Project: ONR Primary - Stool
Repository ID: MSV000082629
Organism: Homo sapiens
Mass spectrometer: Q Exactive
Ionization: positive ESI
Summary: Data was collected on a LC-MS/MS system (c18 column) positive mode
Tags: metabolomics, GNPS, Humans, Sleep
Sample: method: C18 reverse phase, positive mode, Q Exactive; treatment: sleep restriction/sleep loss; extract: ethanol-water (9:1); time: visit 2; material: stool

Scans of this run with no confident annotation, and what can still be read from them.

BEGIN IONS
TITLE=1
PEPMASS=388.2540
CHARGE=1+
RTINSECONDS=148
89.0597 100 C4H9O2+
133.0857 55 C6H13O3+
371.2287 15
177.1121 7 C8H17O4+
372.2244 3
239.8736 3
134.0896 3
END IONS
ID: [M+NH4]+ of C16H34O9, probably Octaethylene glycol, OCCOCCOCCOCCOCCOCCOCCOCCO.
Structure candidates for C16H34O9 [M+NH4]+, most likely first: Octaethylene glycol, OCCOCCOCCOCCOCCOCCOCCOCCO: 0.89; none of these: 0.11

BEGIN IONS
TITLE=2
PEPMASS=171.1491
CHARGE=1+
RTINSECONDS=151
171.1490 100 C9H19N2O+ precursor
89.0710 86 C3H9N2O+ (C6H10 lost)
148.9770 79
72.0448 60 C3H6NO+ (C6H13N lost)
130.9662 26
125.9611 15
89.9395 10
107.9500 9
83.0855 6 C6H11+ (C3H8N2O lost)
55.0548 5 C4H7+
END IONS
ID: [M+H]+ of C9H18N2O; best candidate, uncertain: 3-Cyclohexyl-1,1-dimethylurea, CN(C)C(=O)NC1CCCCC1.
Structure candidates for C9H18N2O [M+H]+, most likely first: 3-Cyclohexyl-1,1-dimethylurea, CN(C)C(=O)NC1CCCCC1: 0.60; none of these: 0.40

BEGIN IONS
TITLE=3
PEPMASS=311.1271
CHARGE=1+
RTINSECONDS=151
211.0752 100 C14H11O2+
253.0859 24 C16H13O3+ (C3H6O lost)
212.0787 5
225.0921 5
249.0920 4
END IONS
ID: C19H19O4+; most likely C19H18O4 as [M+H]+. No structure assigned.
Structure candidates for C19H18O4 [M+H]+, most likely first: O=C1CCc2ccc(O)c(c2)-c2cc(ccc2O)CCC(=O)C1 (in silico): 0.11; O=C1C=CC(O)Cc2ccc(O)c(c2)-c2cc(ccc2O)CC1: 0.06; none of these: 0.83

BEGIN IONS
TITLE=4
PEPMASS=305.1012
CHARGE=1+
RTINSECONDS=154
139.0391 100 C7H7O3+
137.0599 73 C8H9O2+
232.0709 22
305.1015 7 C16H17O6+ precursor
179.0699 7 C10H11O3+
147.0438 7 C9H7O2+
55.9147 4
END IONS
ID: C16H17O6+; most likely C16H16O6 as [M+H]+. No structure assigned. This scan alone may not settle the call.
Structure candidates for C16H16O6 [M+H]+, most likely first: Symplocosidin, COc1cc(C2Oc3cc(O)cc(O)c3CC2O)ccc1O: 0.46; 4'-O-Methylcatechin, COc1ccc(C2Oc3cc(O)cc(O)c3CC2O)cc1O: 0.08; none of these: 0.46

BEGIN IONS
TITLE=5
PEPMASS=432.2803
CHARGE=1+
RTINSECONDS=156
89.0597 100 C4H9O2+
133.0859 48 C6H13O3+
177.1122 19 C8H17O4+
415.2549 4
87.0442 4
END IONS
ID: [M+NH4]+ of C18H38O10, probably Nonaethylene glycol, OCCOCCOCCOCCOCCOCCOCCOCCOCCO.
Structure candidates for C18H38O10 [M+NH4]+, most likely first: Nonaethylene glycol, OCCOCCOCCOCCOCCOCCOCCOCCOCCO: 0.87; none of these: 0.13

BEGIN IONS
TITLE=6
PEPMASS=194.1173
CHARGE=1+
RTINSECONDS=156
194.1173 100 C11H16NO2+ precursor
135.0440 69 C8H7O2+ (C3H9N lost)
58.0656 21 C3H8N+
107.0488 4 C7H7O+ (C4H9NO lost)
END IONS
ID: C11H16NO2+; most likely C11H16NO2 as [M]+. No structure assigned.
Structure candidates for C11H16NO2 [M]+, most likely first: (4-carboxyphenyl)methyl-trimethylazanium, C[N+](C)(C)Cc1ccc(C(=O)O)cc1: 0.54; (3-carboxyphenyl)methyl-trimethylazanium, C[N+](C)(C)Cc1cccc(C(=O)O)c1: 0.06; none of these: 0.40

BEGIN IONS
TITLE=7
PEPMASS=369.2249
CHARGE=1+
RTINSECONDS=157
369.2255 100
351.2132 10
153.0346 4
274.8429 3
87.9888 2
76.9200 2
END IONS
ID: Best ion formula, uncertain: C18H34NaO6+. This scan alone may not settle the call.

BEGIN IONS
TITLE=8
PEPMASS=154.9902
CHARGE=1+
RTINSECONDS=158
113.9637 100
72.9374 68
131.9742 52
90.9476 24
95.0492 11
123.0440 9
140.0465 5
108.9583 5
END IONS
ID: Reads as inorganic or metal-containing ion.
